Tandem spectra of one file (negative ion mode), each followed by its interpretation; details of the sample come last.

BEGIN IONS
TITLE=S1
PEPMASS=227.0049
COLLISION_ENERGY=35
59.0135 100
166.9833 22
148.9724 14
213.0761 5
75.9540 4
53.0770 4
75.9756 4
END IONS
Neutral losses: C2H4O2 to 166.9833. Tentative formulas, best first: C8H8N2O2PS- 0.23. Eluted at 13.5 min.

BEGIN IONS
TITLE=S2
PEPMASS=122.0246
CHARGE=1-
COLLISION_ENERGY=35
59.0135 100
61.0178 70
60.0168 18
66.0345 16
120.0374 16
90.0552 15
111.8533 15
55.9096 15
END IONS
The ion is C6H4NO2-. A better scan would help confirm this. Eluted at 13.5 min.

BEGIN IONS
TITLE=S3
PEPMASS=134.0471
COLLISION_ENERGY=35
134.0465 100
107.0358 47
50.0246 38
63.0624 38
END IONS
Tentative composition C5H4N5-. Eluted at 13.5 min.

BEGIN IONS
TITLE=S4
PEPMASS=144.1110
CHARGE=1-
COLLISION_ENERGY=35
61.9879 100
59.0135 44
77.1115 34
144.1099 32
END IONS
Tentative composition C8H15O2-. The selected precursor is its M+1 isotope peak. Eluted at 13.5 min.

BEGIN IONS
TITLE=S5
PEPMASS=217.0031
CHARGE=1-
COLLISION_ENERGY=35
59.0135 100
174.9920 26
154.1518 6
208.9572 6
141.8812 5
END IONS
Neutral losses: C2H2O to 174.9920. Eluted at 13.5 min.

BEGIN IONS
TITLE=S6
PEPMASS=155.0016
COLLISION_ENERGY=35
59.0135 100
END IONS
Tentative composition C3H7O5S-. This spectrum alone may not be enough to confirm it. Estimated probability 0.81. Eluted at 13.5 min.
Structure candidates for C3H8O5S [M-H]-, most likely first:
- 45% LLQ, O=S(=O)(O)CC(O)CO
- 3% 2,2-dihydroxypropane-1-sulfonic acid, CC(O)(O)CS(=O)(=O)O
- 52% something else
Peak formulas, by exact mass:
- 59.0135 = C2H3O2-

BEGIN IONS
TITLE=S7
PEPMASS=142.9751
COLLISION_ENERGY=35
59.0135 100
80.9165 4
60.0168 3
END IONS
Tentative composition C2H4ClO5-. This ion alone may not settle the call. Estimated probability 0.82. The spectrum may be mixed. Eluted at 13.5 min.

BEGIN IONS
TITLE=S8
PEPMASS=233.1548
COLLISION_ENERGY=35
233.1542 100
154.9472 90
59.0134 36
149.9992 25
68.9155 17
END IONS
Tentative composition C15H21O2-. A better scan would help confirm this. Eluted at 13.6 min.

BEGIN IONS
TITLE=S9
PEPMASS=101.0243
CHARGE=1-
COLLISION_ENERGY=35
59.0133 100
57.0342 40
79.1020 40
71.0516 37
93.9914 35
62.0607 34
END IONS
Tentative composition C4H5O3-. Some main peaks are unassigned, so the spectrum may be mixed. Eluted at 13.6 min.

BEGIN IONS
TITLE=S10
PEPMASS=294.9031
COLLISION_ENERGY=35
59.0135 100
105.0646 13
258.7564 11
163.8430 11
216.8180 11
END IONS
Reads as salt cluster ion (C4H6O8ClK2-). A better scan would help confirm this. Estimated probability 0.95. Eluted at 13.6 min.

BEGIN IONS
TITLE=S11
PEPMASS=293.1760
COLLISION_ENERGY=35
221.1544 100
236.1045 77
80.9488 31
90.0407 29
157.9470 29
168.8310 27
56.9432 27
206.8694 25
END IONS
Tentative composition C17H25O4-. Estimated probability 0.86. Eluted at 13.6 min.
Peak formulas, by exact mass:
- 221.1544 = C14H21O2-
- 236.1045 = C13H16O4-•

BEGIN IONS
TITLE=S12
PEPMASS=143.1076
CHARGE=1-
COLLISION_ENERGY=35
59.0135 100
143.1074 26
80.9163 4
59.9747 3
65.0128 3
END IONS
C8H15O2-; most likely C8H16O2 as [M-H]-. No structure assigned. Estimated probability 0.75. Eluted at 13.6 min.
Structure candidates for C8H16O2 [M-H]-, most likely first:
- 3% octanoate, CCCCCCCC(=O)O
- 3% Hexyl acetate, CCCCCCOC(C)=O
- 3% Valproic acid, CCCC(CCC)C(=O)O
- 3% 3,5-dimethylhexanoic acid, CC(C)CC(C)CC(=O)O
- 3% 5,5-dimethylhexanoic acid, CC(C)(C)CCCC(=O)O
- 85% something else
Peak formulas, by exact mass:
- 59.0135 = C2H3O2-
- 143.1074 = precursor

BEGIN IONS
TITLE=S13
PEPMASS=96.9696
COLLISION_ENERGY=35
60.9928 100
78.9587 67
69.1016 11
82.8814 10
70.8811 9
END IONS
CH2ClO3-; most likely CH3ClO3 as [M-H]-. No structure assigned. A better scan would help confirm this. Estimated probability 0.75. Eluted at 13.6 min.
Structure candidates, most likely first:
- 28% chloromethanetriol, OC(O)(O)Cl as [M-H]-
- 9% Carbonic acid, O=C(O)O as [M+Cl]-
- 63% something else
Peak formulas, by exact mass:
- 60.9928 = CHO3-
- 78.9587 = CClO2-

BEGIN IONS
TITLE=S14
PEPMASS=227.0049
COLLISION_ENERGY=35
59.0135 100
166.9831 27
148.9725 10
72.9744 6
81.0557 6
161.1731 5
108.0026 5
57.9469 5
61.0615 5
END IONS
Tentative formulas, best first: C6H11O5S2- 0.13. The spectrum may be mixed. Eluted at 13.6 min.

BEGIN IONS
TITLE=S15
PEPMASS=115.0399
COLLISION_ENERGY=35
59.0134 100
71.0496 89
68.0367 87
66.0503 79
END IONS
Tentative composition C5H7O3-. Estimated probability 0.89. The spectrum may be mixed. Eluted at 13.6 min.
Structure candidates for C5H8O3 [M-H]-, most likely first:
- 25% 5-oxopentanoate, O=CCCCC(=O)O
- 5% 2-(1-hydroxycyclopropyl)acetic acid, O=C(O)CC1(O)CC1
- 70% something else
Peak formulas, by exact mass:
- 59.0134 = C2H3O2-
- 71.0496 = C4H7O-

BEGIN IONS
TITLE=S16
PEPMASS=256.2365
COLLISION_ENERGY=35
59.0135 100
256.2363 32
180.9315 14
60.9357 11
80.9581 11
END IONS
C16H31O2-; most likely C16H32O2 as [M-H]-. No structure assigned. Class: Fatty Acyls. The selected precursor is its M+1 isotope peak. Estimated probability 0.88. Eluted at 13.6 min.

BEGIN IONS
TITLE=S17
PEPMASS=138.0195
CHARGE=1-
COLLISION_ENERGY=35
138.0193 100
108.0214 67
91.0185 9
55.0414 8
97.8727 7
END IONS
C6H4NO3-; most likely C6H5NO3 as [M-H]-. No structure assigned. Eluted at 13.6 min.

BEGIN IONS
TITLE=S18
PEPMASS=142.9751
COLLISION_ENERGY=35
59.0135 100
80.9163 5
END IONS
Tentative composition C2H4ClO5-. This ion alone may not settle the call. Estimated probability 0.76. The spectrum may be mixed. Eluted at 13.6 min.

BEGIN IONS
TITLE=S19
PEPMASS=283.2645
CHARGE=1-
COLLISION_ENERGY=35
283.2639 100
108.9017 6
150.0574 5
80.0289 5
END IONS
Tentative composition C18H35O2-. Eluted at 13.6 min.

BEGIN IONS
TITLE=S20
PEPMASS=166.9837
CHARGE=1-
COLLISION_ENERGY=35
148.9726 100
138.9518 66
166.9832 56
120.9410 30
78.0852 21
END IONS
Likely inorganic or metal-containing ion. A better scan would help confirm this. Estimated probability 0.78. Eluted at 13.6 min.

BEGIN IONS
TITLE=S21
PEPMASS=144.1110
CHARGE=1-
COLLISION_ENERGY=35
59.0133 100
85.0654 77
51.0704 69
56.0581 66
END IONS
Tentative composition C8H15O2-. The selected precursor is its M+1 isotope peak. Estimated probability 0.56. Eluted at 13.6 min.

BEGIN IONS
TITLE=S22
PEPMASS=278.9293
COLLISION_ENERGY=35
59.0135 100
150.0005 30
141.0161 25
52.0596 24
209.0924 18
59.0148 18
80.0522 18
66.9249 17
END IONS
Reads as salt cluster ion (C4H6O8ClNaK-). A better scan would help confirm this. Estimated probability 0.95. Eluted at 13.6 min.

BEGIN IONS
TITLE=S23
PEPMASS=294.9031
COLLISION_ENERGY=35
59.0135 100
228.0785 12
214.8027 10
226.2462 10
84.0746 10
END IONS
Reads as salt cluster ion (C4H6O8ClK2-). A better scan would help confirm this. Estimated probability 0.95. Eluted at 13.7 min.

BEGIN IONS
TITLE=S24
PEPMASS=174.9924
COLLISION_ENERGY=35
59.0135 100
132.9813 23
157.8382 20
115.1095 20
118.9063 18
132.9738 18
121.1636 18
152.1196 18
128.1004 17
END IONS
Neutral losses: C2H2O to 132.9813. Eluted at 13.7 min.

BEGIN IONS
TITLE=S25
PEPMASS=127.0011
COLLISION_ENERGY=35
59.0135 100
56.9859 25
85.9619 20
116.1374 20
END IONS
C3H4NaO4-; most likely C3H6O4 as [M+Na-2H]-. No structure assigned. This ion alone may not settle the call. Estimated probability 0.74. Eluted at 13.7 min.
Peak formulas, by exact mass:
- 59.0135 = C2H3O2-

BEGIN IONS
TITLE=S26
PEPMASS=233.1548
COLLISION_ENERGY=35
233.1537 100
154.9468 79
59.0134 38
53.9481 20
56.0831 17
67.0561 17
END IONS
Tentative composition C15H21O2-. Eluted at 13.7 min.

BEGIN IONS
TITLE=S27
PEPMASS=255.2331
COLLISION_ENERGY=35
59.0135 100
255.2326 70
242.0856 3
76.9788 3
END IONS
C16H31O2-; most likely C16H32O2 as [M-H]-. No structure assigned. Estimated probability 0.73. Eluted at 13.7 min.
Structure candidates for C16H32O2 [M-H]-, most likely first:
- 13% Tetradecyl acetate, CCCCCCCCCCCCCCOC(C)=O
- 3% tetradecan-5-yl acetate, CCCCCCCCCC(CCCC)OC(C)=O
- 3% tetradecan-2-yl acetate, CCCCCCCCCCCCC(C)OC(C)=O
- 81% something else
Peak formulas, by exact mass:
- 59.0135 = C2H3O2-
- 255.2326 = precursor

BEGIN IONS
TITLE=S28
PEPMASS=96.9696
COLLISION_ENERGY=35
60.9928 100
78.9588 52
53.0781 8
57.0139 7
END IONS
CH2ClO3-; most likely CH3ClO3 as [M-H]-. No structure assigned. A better scan would help confirm this. Estimated probability 0.77. Eluted at 13.7 min.
Structure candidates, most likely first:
- 25% chloromethanetriol, OC(O)(O)Cl as [M-H]-
- 8% Carbonic acid, O=C(O)O as [M+Cl]-
- 67% something else
Peak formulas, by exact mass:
- 60.9928 = CHO3-
- 78.9588 = CClO2-

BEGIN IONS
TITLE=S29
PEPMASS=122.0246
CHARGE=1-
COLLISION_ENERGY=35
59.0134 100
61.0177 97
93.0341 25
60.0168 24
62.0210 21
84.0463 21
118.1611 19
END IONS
The ion is C6H4NO2-. A better scan would help confirm this. Eluted at 13.7 min.

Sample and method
Source: Vibrio cholerae
Acquired on: Thermo Fusion Orbitrap
Sample: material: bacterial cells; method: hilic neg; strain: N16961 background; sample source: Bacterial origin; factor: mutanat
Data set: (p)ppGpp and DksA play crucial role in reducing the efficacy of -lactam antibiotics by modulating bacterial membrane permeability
